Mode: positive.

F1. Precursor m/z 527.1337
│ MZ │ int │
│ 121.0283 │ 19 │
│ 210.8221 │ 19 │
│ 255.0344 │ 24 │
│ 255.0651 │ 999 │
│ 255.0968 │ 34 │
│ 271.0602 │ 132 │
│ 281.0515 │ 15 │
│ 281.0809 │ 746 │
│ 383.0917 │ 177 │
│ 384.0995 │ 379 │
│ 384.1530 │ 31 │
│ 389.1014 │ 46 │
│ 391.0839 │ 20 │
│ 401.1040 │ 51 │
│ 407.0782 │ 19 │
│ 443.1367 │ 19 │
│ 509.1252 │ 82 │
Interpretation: Ion C30H23O9+, likely [M+H]+ of C30H22O9; structure open. Confidence 0.73. tR 10.0 min.
Annotated peaks: 255.0651 = C15H11O4+ | 271.0602 = C15H11O5+ | 281.0809 = C17H13O4+ | 389.1014 = C23H17O6+

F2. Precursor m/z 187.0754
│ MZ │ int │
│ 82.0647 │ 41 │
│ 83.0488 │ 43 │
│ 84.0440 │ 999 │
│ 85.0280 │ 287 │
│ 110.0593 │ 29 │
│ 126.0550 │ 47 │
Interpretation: Composition C12H11O2+; not identified further. This scan alone may not settle the call. Much of the strong signal is not assigned to this ion. tR 10.0 min.

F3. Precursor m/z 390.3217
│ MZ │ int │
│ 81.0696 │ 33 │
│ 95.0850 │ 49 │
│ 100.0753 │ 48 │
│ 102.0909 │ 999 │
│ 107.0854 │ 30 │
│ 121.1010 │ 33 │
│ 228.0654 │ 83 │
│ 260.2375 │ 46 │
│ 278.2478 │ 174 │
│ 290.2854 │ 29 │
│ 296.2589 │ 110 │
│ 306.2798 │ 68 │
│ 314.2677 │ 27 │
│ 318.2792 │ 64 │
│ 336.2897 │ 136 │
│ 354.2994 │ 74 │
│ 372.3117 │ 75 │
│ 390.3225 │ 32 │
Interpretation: Ion C21H44NO5+, likely [M+H]+ of C21H43NO5; structure open. Confidence 0.81. tR 10.1 min.
Annotated peaks: 95.0850 = C7H11+ | 100.0753 = C5H10NO+ | 102.0909 = C5H12NO+ | 278.2478 = C18H32NO+ | 318.2792 = C21H36NO+ | 354.2994 = C21H40NO3+ | 390.3225 = C21H44NO5+ precursor

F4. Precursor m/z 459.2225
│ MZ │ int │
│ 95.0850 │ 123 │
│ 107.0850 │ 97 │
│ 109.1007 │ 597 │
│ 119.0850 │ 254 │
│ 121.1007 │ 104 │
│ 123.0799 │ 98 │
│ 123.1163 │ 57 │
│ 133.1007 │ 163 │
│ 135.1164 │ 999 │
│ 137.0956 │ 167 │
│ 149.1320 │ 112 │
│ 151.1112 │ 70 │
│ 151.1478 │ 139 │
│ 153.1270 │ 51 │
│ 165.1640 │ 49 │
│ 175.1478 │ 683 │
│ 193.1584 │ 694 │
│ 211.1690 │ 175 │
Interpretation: [M+H]+ of C22H34O10; a weak lead is CC1=CC(=O)CC(C)(C)C1CCC(C)OC1OC(COC(=O)CC(=O)O)C(O)C(O)C1O or something close to it. Class: Fatty Acyls. Confidence 0.69. tR 10.2 min.
Annotated peaks: 95.0850 = C7H11+ | 107.0850 = C8H11+ | 109.1007 = C8H13+ | 119.0850 = C9H11+ | 121.1007 = C9H13+ | 123.0799 = C8H11O+ | 123.1163 = C9H15+ | 133.1007 = C10H13+ | 135.1164 = C10H15+ | 137.0956 = C9H13O+ | 149.1320 = C11H17+ | 151.1112 = C10H15O+ | 151.1478 = C11H19+ | 153.1270 = C10H17O+ | 165.1640 = C12H21+ | 175.1478 = C13H19+ | 193.1584 = C13H21O+ | 211.1690 = C13H23O2+
Chance of each structure for C22H34O10 [M+H]+: 0.69 CC1=CC(=O)CC(C)(C)C1CCC(C)OC1OC(COC(=O)CC(=O)O)C(O)C(O)C1O | 0.31 something else

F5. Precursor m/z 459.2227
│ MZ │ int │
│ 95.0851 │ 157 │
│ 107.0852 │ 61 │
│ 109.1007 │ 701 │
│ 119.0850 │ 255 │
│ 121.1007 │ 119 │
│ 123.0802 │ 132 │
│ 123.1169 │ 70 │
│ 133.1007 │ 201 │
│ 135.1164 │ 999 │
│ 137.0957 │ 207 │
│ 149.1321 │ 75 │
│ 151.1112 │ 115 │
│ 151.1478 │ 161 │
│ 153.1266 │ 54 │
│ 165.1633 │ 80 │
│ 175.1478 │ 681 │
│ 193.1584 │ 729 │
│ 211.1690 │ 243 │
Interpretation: [M+H]+ of C22H34O10; a weak lead is CC1=CC(=O)CC(C)(C)C1CCC(C)OC1OC(COC(=O)CC(=O)O)C(O)C(O)C1O or something close to it. Confidence 0.69. tR 10.2 min.
Annotated peaks: 95.0851 = C7H11+ | 107.0852 = C8H11+ | 109.1007 = C8H13+ | 119.0850 = C9H11+ | 121.1007 = C9H13+ | 123.0802 = C8H11O+ | 123.1169 = C9H15+ | 133.1007 = C10H13+ | 135.1164 = C10H15+ | 137.0957 = C9H13O+ | 149.1321 = C11H17+ | 151.1112 = C10H15O+ | 151.1478 = C11H19+ | 153.1266 = C10H17O+ | 165.1633 = C12H21+ | 175.1478 = C13H19+ | 193.1584 = C13H21O+ | 211.1690 = C13H23O2+
Chance of each structure for C22H34O10 [M+H]+: 0.69 CC1=CC(=O)CC(C)(C)C1CCC(C)OC1OC(COC(=O)CC(=O)O)C(O)C(O)C1O | 0.31 something else

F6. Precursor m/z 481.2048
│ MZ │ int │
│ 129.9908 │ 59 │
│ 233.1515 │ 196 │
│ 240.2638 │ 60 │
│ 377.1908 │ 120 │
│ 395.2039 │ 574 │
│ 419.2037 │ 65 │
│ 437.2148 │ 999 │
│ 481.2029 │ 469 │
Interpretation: Ion C22H34NaO10+, likely [M+Na]+ of C22H34O10; structure open. tR 10.3 min.

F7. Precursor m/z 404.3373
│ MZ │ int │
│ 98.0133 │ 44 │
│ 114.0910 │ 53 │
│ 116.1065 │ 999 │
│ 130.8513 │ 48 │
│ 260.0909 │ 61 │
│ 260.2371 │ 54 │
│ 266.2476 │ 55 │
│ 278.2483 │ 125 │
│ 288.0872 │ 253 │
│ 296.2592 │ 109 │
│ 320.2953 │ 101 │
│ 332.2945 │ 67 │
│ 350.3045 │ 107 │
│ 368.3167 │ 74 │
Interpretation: Ion C22H46NO5+, likely [M+H]+ of C22H45NO5; structure open. This scan alone may not settle the call. Confidence 0.73. tR 10.5 min.
Annotated peaks: 114.0910 = C6H12NO+ | 116.1065 = C6H14NO+ | 332.2945 = C22H38NO+ | 350.3045 = C22H40NO2+

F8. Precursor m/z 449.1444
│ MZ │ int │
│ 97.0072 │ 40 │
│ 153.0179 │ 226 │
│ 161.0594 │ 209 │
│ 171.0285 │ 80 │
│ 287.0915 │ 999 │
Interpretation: [M+H]+ of C22H24O10; probably Isosakuranin, COc1ccc(C2CC(=O)c3c(O)cc(OC4OC(CO)C(O)C(O)C4O)cc3O2)cc1 or a near isomer. Class: Flavonoids. Confidence 0.90. tR 10.6 min.
Annotated peaks: 153.0179 = C7H5O4+ | 161.0594 = C10H9O2+ | 171.0285 = C7H7O5+ | 287.0915 = C16H15O5+
Chance of each structure for C22H24O10 [M+H]+: 0.10 Isosakuranin, COc1ccc(C2CC(=O)c3c(O)cc(OC4OC(CO)C(O)C(O)C4O)cc3O2)cc1 | 0.90 something else

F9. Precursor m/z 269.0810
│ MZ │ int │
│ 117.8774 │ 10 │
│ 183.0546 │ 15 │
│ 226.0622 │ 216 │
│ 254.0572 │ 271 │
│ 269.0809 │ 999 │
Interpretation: Ion C16H13O4+, likely [M+H]+ of C16H12O4; structure open. Class: Flavonoids. Confidence 0.90. tR 10.6 min.
Annotated peaks: 226.0622 = C14H10O3+• | 254.0572 = C15H10O4+• | 269.0809 = C16H13O4+ precursor
Chance of each structure for C16H12O4 [M+H]+: 0.18 Tectochrysin, COc1cc(O)c2c(=O)cc(-c3ccccc3)oc2c1 | 0.04 Trigraecum, COc1cc2c(=O)cc(-c3ccccc3)oc2cc1O | 0.78 something else

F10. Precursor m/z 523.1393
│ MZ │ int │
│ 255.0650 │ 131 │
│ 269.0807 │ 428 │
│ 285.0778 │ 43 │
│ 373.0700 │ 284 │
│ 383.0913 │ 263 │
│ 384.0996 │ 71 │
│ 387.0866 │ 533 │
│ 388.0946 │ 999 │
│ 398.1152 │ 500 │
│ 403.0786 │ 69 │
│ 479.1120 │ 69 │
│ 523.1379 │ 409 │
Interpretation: Best ion formula, uncertain: C31H23O8+. Another ion of the same compound would help confirm this. tR 10.6 min.

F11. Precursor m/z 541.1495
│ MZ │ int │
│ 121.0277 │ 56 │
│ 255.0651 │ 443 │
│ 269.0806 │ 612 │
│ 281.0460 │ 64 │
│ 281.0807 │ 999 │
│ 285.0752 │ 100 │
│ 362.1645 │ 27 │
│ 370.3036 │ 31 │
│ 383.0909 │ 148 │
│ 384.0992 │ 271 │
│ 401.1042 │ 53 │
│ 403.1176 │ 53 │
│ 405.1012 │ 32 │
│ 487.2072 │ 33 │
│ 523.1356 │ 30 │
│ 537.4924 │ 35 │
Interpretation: Best ion formula, uncertain: C31H25O9+. This scan alone may not settle the call. Confidence 0.74. tR 10.7 min.
Annotated peaks: 121.0277 = C7H5O2+ | 255.0651 = C15H11O4+ | 269.0806 = C16H13O4+ | 281.0807 = C17H13O4+ | 285.0752 = C16H13O5+ | 383.0909 = C24H15O5+ | 384.0992 = C24H16O5+• | 403.1176 = C24H19O6+

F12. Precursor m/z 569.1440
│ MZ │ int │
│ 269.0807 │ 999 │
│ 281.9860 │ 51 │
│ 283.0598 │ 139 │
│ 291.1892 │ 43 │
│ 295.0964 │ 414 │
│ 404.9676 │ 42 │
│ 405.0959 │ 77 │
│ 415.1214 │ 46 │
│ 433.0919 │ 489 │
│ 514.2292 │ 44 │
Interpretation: Best ion formula, uncertain: C32H25O10+. Confidence 0.62. tR 10.7 min.
Annotated peaks: 269.0807 = C16H13O4+ | 283.0598 = C16H11O5+ | 295.0964 = C18H15O4+ | 405.0959 = C23H17O7+

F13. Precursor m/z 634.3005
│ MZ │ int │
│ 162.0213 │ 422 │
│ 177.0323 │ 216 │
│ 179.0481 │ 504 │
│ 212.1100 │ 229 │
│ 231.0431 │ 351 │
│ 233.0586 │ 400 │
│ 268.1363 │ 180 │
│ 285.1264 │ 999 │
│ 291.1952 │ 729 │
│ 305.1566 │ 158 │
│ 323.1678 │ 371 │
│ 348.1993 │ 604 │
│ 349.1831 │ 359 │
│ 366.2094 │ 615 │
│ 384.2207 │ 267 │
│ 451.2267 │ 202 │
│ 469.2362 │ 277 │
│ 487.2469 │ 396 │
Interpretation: Best ion formula, uncertain: C28H48N3O11S+. Confidence 0.73. tR 10.7 min.
Annotated peaks: 162.0213 = C5H8NO3S+ | 212.1100 = C11H18NOS+ | 268.1363 = C14H22NO2S+ | 291.1952 = C18H27O3+ | 305.1566 = C18H25O2S+ | 366.2094 = C20H32NO3S+ | 384.2207 = C16H34NO9+ | 451.2267 = C19H35N2O10+ | 469.2362 = C23H37N2O6S+ | 487.2469 = C23H39N2O7S+

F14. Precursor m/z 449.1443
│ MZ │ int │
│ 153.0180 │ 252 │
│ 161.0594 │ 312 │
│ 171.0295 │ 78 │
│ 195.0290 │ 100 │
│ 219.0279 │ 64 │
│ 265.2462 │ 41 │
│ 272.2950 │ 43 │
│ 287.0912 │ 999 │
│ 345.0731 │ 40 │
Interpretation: [M+H]+ of C22H24O10; probably Isosakuranin, COc1ccc(C2CC(=O)c3c(O)cc(OC4OC(CO)C(O)C(O)C4O)cc3O2)cc1 or a near isomer. Class: Flavonoids. Confidence 0.89. tR 10.7 min.
Annotated peaks: 153.0180 = C7H5O4+ | 161.0594 = C10H9O2+ | 195.0290 = C9H7O5+ | 219.0279 = C11H7O5+ | 287.0912 = C16H15O5+
Chance of each structure for C22H24O10 [M+H]+: 0.10 Isosakuranin, COc1ccc(C2CC(=O)c3c(O)cc(OC4OC(CO)C(O)C(O)C4O)cc3O2)cc1 | 0.90 something else

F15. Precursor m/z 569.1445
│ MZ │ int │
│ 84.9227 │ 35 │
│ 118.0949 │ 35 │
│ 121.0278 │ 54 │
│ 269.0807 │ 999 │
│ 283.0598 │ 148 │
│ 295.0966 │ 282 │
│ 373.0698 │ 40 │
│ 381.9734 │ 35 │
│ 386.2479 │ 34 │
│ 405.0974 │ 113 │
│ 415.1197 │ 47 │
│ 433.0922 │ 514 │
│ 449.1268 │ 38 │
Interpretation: Best ion formula, uncertain: C32H25O10+. Confidence 0.62. tR 10.7 min.
Annotated peaks: 121.0278 = C7H5O2+ | 269.0807 = C16H13O4+ | 283.0598 = C16H11O5+ | 295.0966 = C18H15O4+ | 373.0698 = C22H13O6+

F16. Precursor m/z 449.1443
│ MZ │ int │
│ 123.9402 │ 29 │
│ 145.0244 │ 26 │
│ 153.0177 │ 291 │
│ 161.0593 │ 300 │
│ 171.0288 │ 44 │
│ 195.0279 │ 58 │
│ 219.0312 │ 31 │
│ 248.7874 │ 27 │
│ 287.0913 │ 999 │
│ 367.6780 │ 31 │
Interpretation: [M+H]+ of C22H24O10; probably Isosakuranin, COc1ccc(C2CC(=O)c3c(O)cc(OC4OC(CO)C(O)C(O)C4O)cc3O2)cc1 or a near isomer. Confidence 0.89. tR 10.8 min.
Annotated peaks: 153.0177 = C7H5O4+ | 161.0593 = C10H9O2+ | 171.0288 = C7H7O5+ | 195.0279 = C9H7O5+ | 287.0913 = C16H15O5+
Chance of each structure for C22H24O10 [M+H]+: 0.10 Isosakuranin, COc1ccc(C2CC(=O)c3c(O)cc(OC4OC(CO)C(O)C(O)C4O)cc3O2)cc1 | 0.90 something else

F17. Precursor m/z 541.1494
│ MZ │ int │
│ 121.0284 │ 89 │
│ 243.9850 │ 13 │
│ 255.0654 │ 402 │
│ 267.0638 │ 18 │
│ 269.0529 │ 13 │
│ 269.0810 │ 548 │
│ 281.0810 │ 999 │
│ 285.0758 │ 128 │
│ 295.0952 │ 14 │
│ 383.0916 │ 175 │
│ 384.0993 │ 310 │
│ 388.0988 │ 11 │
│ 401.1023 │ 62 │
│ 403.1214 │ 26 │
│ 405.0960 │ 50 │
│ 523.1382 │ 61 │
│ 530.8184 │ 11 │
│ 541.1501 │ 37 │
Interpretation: Best ion formula, uncertain: C31H25O9+. This scan alone may not settle the call. Confidence 0.74. tR 10.8 min.
Annotated peaks: 121.0284 = C7H5O2+ | 255.0654 = C15H11O4+ | 269.0810 = C16H13O4+ | 281.0810 = C17H13O4+ | 285.0758 = C16H13O5+ | 405.0960 = C23H17O7+ | 523.1382 = C31H23O8+ | 541.1501 = C31H25O9+ precursor

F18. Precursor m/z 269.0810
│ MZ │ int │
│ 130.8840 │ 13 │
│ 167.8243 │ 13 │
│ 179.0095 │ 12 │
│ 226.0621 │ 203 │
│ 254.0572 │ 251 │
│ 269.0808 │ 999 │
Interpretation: Ion C16H13O4+, likely [M+H]+ of C16H12O4; structure open. Class: Flavonoids. Confidence 0.90. tR 10.8 min.
Annotated peaks: 226.0621 = C14H10O3+• | 254.0572 = C15H10O4+• | 269.0808 = C16H13O4+ precursor
Chance of each structure for C16H12O4 [M+H]+: 0.08 Trigraecum, COc1cc2c(=O)cc(-c3ccccc3)oc2cc1O | 0.05 4'-Hydroxy-3'-Methoxyflavone, COc1cc(-c2cc(=O)c3ccccc3o2)ccc1O | 0.04 Tectochrysin, COc1cc(O)c2c(=O)cc(-c3ccccc3)oc2c1 | 0.83 something else

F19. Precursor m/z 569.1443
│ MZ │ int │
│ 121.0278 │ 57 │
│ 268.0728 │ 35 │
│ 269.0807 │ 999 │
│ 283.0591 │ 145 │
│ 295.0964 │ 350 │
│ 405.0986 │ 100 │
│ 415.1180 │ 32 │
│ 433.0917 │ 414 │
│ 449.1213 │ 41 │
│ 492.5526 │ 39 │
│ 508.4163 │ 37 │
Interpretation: Best ion formula, uncertain: C32H25O10+. Confidence 0.62. tR 10.8 min.
Annotated peaks: 121.0278 = C7H5O2+ | 269.0807 = C16H13O4+ | 283.0591 = C16H11O5+ | 295.0964 = C18H15O4+ | 433.0917 = C24H17O8+ | 449.1213 = C25H21O8+

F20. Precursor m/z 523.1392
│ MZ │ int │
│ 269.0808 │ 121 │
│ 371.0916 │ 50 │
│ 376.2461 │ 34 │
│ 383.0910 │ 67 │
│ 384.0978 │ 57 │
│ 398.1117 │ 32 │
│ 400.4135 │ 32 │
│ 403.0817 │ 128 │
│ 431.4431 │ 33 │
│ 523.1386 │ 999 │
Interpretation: Best ion formula, uncertain: C31H23O8+. Another ion of the same compound would help confirm this. tR 11.0 min.

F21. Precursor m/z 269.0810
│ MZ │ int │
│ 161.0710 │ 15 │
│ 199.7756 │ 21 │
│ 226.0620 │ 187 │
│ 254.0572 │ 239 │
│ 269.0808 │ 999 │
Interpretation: Ion C16H13O4+, likely [M+H]+ of C16H12O4; structure open. Confidence 0.90. tR 11.3 min.
Annotated peaks: 226.0620 = C14H10O3+• | 254.0572 = C15H10O4+• | 269.0808 = C16H13O4+ precursor
Chance of each structure for C16H12O4 [M+H]+: 0.08 Trigraecum, COc1cc2c(=O)cc(-c3ccccc3)oc2cc1O | 0.05 4'-Hydroxy-3'-Methoxyflavone, COc1cc(-c2cc(=O)c3ccccc3o2)ccc1O | 0.03 Tectochrysin, COc1cc(O)c2c(=O)cc(-c3ccccc3)oc2c1 | 0.84 something else

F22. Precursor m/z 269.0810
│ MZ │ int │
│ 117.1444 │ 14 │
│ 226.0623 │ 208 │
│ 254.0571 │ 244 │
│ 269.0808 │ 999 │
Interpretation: Ion C16H13O4+, likely [M+H]+ of C16H12O4; structure open. Confidence 0.83. tR 11.4 min.
Annotated peaks: 226.0623 = C14H10O3+• | 254.0571 = C15H10O4+• | 269.0808 = C16H13O4+ precursor
Chance of each structure for C16H12O4 [M+H]+: 0.30 Tectochrysin, COc1cc(O)c2c(=O)cc(-c3ccccc3)oc2c1 | 0.70 something else

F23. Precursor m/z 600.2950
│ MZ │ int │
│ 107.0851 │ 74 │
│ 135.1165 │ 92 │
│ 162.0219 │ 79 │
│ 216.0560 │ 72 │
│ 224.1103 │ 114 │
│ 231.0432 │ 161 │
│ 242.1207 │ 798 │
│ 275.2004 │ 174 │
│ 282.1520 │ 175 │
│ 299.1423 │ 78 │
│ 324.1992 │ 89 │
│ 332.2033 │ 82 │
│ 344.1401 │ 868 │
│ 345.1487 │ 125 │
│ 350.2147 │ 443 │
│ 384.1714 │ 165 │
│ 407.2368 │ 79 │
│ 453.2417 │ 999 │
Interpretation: Low-mass fragments fit 135.1165 C10H15+, 107.0851 C8H11+. tR 11.5 min.

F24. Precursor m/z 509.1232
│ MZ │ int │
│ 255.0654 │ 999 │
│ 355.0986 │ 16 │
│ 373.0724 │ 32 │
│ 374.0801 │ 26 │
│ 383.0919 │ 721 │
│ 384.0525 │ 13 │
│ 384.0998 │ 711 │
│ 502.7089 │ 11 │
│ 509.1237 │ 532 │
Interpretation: Best ion formula, uncertain: C30H21O8+. Another ion of the same compound would help confirm this. tR 11.5 min.

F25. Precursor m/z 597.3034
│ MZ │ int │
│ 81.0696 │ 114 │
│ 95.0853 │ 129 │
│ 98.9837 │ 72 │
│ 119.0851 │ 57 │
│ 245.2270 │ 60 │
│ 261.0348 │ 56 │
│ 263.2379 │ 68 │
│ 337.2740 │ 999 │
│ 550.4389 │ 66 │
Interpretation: Composition C27H50O12P+; not identified further. tR 11.6 min.

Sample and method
Species: Sorghum bicolor
MS platform: Orbitrap Fusion
Sample: material: root; strain: accession PI56; method: HSS T3 reversed-phase LC, positive ESI, Orbitrap Fusion
Project: Sorghum Root Metabolomics
